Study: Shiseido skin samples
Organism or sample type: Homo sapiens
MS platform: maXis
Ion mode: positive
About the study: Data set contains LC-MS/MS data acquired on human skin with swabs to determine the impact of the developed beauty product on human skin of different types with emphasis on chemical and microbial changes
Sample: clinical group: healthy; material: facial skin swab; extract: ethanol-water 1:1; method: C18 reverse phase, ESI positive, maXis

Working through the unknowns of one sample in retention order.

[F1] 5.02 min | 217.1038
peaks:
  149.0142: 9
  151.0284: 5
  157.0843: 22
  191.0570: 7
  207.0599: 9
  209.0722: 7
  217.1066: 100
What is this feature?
[M+H]+ of C6H12N6O3, probably OCNc1nc(NCO)nc(NCO)n1.

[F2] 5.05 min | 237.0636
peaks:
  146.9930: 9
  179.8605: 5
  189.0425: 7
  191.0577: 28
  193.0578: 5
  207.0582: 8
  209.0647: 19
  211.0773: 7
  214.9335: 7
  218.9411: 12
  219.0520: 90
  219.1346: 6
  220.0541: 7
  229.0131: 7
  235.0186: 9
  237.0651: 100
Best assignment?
Reads as metal adduct ion.

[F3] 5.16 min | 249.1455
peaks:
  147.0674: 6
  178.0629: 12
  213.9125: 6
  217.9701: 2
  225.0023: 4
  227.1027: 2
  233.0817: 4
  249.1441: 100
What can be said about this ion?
Best ion formula, uncertain: C13H22NaO3+. This ion alone may not settle the call.

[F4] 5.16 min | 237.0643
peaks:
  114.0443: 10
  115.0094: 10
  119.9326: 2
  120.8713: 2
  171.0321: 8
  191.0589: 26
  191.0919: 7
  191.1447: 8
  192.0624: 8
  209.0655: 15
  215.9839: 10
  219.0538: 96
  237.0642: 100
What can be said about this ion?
Reads as metal adduct ion.

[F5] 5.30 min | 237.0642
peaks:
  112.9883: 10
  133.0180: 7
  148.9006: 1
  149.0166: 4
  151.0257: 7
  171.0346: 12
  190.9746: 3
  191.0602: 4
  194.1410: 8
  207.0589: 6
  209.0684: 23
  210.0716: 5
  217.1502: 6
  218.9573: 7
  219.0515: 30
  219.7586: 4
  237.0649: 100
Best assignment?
Reads as metal adduct ion. A better scan would help confirm this.

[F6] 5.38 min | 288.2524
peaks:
  106.0855: 21  # C4H12NO2+ loss of C12H22O
  226.2157: 100  # C14H28NO+ loss of C2H6O2
  227.2183: 24
  228.2020: 2
  288.2524: 65  # C16H34NO3+ (precursor)
What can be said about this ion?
Tentatively N-[2-(2-hydroxyethoxy)ethyl]dodecanamide, CCCCCCCCCCCC(=O)NCCOCCO or a related isomer (C16H33NO3, [M+H]+).
Possible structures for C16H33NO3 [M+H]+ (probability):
N-[2-(2-hydroxyethoxy)ethyl]dodecanamide, CCCCCCCCCCCC(=O)NCCOCCO (0.54)
none of these (0.46)

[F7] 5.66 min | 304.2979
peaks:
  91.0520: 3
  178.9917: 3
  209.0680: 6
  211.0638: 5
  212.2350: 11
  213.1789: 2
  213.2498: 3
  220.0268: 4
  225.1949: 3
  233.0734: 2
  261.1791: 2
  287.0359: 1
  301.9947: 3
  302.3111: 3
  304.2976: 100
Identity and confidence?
The ion is C21H38N+. A better scan would help confirm this.

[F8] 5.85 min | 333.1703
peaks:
  123.1152: 11
  177.0768: 10  # C7H13O5+ loss of C7H17NaS
  220.9509: 8
  226.1325: 2
  247.1273: 8
  253.2133: 100  # C14H30NaO2+ loss of SO3
  254.2135: 17
  265.0623: 8
  270.2446: 7
  294.9065: 8
  311.1208: 11
  313.1810: 9
  314.0479: 11
  325.0915: 11
  331.1651: 7
  331.1973: 11
  331.3421: 14
Best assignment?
Tentatively C12-ae1s (tentative), CCCCCCCCCCCCOCCOS(=O)(=O)O or a related isomer (C14H30O5S, [M+Na]+). A better scan would help confirm this.
Possible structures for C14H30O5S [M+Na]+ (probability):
C12-ae1s (tentative), CCCCCCCCCCCCOCCOS(=O)(=O)O (0.59)
none of these (0.41)
